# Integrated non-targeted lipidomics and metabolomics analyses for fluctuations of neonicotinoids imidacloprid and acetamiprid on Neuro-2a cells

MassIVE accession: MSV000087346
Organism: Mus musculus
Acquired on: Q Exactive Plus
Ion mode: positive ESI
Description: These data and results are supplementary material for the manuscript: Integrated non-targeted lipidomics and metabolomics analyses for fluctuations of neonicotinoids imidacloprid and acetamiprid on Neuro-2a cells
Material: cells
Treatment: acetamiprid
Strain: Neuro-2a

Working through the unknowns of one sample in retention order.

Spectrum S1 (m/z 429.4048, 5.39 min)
strong (>30%): 91.058 95.086 [C7H11+] 303.305 [C22H39+] 321.314 338.341 [C22H44NO+]
medium (5-30%): 81.070 [C6H9+] 83.086 [C6H11+] 97.102 [C7H13+] 109.101 [C8H13+] 111.117 [C8H15+] 114.092 [C6H12NO+] 121.101 [C9H13+] 125.133 [C9H17+] 135.117 [C10H15+] 149.132 [C11H17+] 167.055 339.344 359.029
Annotation: Tentative composition C25H53N2O3+. A better scan would help confirm this. Confidence 0.76.

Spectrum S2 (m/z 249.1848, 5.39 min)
strong (>30%): 150.068 [C9H10O2+•] 161.096 [C11H13O+]
medium (5-30%): 160.125 [C12H16+•] 162.099 176.120
weak (<5%): 79.055 107.049 118.078 133.065 133.101 [C10H13+] 147.080 151.071 161.126 191.070 218.092 225.043 238.898 249.185 [C16H25O2+ (precursor)]
Annotation: C16H25O2+; most likely C16H24O2 as [M+H]+. No structure assigned. Confidence 0.86.

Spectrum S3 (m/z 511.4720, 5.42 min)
strong (>30%): 57.071 [C4H9+] 71.086 [C5H11+] 85.102 [C6H13+] 101.060 [C5H9O2+] 111.044 [C6H7O2+] 129.055 [C6H9O3+] 147.065 [C6H11O4+]
medium (5-30%): 80.948 83.050 [C5H7O+] 89.060 90.977 96.922 99.117 [C7H15+] 113.133 [C8H17+] 133.086 212.238 437.128
weak (<5%): 313.206
Annotation: Composition C32H63O4+; not identified further. A better scan would help confirm this. Confidence 0.96.

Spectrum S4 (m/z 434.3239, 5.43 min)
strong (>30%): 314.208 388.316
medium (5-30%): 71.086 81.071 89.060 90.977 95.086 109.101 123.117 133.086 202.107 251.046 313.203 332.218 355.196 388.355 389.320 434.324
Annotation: Tentative composition C26H44NO4+. This spectrum alone may not be enough to confirm it.

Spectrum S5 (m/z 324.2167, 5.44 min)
strong (>30%): 57.071 [C4H9+] 69.071 [C5H9+] 71.086 [C5H11+] 80.948 81.070 [C6H9+] 83.086 [C6H11+] 95.086 [C7H11+] 97.102 [C7H13+] 107.967 109.101 [C8H13+] 121.101 [C9H13+] 123.117 149.023 [C8H5O3+]
medium (5-30%): 85.065 [C5H9O+] 111.117 [C8H15+] 135.117 [C10H15+] 149.132 [C11H17+] 300.061
Annotation: Tentative composition C18H30NO4+. Confidence 0.60.

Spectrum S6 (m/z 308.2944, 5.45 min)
strong (>30%): 72.045 [C3H6NO+] 114.092 [C6H12NO+] 128.107 [C7H14NO+] 308.295 [C20H38NO+ (precursor)]
medium (5-30%): 69.071 [C5H9+] 81.070 [C6H9+] 83.086 [C6H11+] 95.086 [C7H11+] 97.102 [C7H13+] 109.102 [C8H13+] 123.117 142.123 [C8H16NO+] 156.138 [C9H18NO+] 170.154 [C10H20NO+] 184.170 [C11H22NO+] 198.185 [C12H24NO+] 212.200 [C13H26NO+] 226.216
Annotation: A weak lead: FA 18:2 amide of dimethylamine, C20H37NO, [M+H]+. Confidence 0.61.

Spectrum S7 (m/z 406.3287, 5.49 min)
strong (>30%): 360.323 [C22H43NNaO+]
medium (5-30%): 68.954 361.326 406.328 [C23H45NNaO3+ (precursor)]
weak (<5%): 98.107 313.203 360.357
Annotation: Composition C23H45NNaO3+; not identified further. A better scan would help confirm this. Confidence 0.90.
Ranked candidates for C23H45NO3 [M+Na]+: Serinolamide A, CCCCCCCCCCCCCC=CCCC(=O)N(C)C(CO)COC 21%; 11-(dodecanoylamino)undecanoic acid, CCCCCCCCCCCC(=O)NCCCCCCCCCCC(=O)O 3%; something else 76%

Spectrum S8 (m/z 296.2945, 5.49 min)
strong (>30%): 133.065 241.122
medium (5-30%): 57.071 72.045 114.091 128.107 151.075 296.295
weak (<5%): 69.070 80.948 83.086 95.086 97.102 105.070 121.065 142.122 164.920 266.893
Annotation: Tentative composition C19H38NO+. A better scan would help confirm this.
